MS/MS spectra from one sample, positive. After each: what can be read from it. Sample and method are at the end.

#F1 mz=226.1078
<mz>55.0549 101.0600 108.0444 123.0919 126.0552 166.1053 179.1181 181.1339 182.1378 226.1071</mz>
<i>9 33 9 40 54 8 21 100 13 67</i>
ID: Tentative composition C11H16NO4+. A better scan would help confirm this. Retention 0.5 min.

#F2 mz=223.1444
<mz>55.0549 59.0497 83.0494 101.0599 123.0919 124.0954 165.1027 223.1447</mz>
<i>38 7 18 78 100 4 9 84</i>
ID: Tentative composition C12H19N2O2+. Estimated probability 0.84. Retention 0.5 min.
Assigned peaks: 223.1447 = precursor; 165.1027 = C9H13N2O+ (loss of C3H6O); 123.0919 = C7H11N2+; 101.0599 = C5H9O2+; 83.0494 = C5H7O+; 59.0497 = C3H7O+; 55.0549 = C4H7+

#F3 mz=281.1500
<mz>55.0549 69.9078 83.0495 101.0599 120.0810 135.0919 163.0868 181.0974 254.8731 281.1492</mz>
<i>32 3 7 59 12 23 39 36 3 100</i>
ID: Tentative composition C14H21N2O4+. Another ion of the same compound would help confirm this. Estimated probability 0.87. Retention 0.5 min.
Assigned peaks: 281.1492 = precursor; 181.0974 = C9H13N2O2+; 163.0868 = C9H11N2O+; 135.0919 = C8H11N2+; 120.0810 = C8H10N+; 101.0599 = C5H9O2+; 83.0495 = C5H7O+; 55.0549 = C4H7+

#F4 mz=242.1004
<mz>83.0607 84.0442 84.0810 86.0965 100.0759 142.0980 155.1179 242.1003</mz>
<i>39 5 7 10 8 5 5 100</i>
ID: Ion formula C9H17NNaO5+; adduct and structure open. A better scan would help confirm this. Retention 0.5 min.

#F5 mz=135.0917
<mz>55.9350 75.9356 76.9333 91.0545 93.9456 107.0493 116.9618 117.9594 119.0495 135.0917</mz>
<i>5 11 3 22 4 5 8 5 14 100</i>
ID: Ion formula C8H11N2+; adduct and structure open. Retention 0.5 min.

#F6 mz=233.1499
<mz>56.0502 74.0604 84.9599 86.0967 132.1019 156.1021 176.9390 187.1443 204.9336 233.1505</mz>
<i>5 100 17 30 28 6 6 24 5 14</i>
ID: Ion C10H21N2O4+, likely [M+H]+ of C10H20N2O4; structure open. Likely class: Carboxylic acids and derivatives. Estimated probability 0.97. Retention 0.5 min.
Ranked candidates for C10H20N2O4 [M+H]+: Threonylleucine, CC(C)CC(NC(=O)C(N)C(C)O)C(=O)O, p=0.30; Thr-Ile, CCC(C)C(NC(=O)C(N)C(C)O)C(=O)O, p=0.10; none of these, p=0.60
Assigned peaks: 233.1505 = precursor; 187.1443 = C9H19N2O2+ (loss of CH2O2); 156.1021 = C8H14NO2+ (loss of C2H7NO2); 132.1019 = C6H14NO2+; 86.0967 = C5H12N+; 74.0604 = C3H8NO+; 56.0502 = C3H6N+

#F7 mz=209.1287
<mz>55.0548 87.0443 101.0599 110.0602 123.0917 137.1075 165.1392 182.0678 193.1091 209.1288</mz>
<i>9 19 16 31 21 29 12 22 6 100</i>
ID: Tentative composition C11H17N2O2+. Estimated probability 0.85. Retention 0.5 min.
Assigned peaks: 209.1288 = precursor; 165.1392 = C10H17N2+ (loss of CO2); 137.1075 = C8H13N2+ (loss of C3H4O2); 123.0917 = C7H11N2+ (loss of C4H6O2); 110.0602 = C6H8NO+ (loss of C5H9NO); 101.0599 = C5H9O2+; 87.0443 = C4H7O2+; 55.0548 = C4H7+

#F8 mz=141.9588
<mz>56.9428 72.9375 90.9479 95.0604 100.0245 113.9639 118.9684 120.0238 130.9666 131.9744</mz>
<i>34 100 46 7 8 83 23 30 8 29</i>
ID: Reads as inorganic or metal-containing ion. Estimated probability 0.80. Retention 0.5 min.

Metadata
Species: Rattus norvegicus
Mass spectrometer: Q Exactive
Preparation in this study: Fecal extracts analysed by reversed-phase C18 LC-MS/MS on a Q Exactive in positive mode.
This injection: material: feces; setting: normal light-dark cycle; treatment: control diet
Study: ONR Primary - Rat - fecal
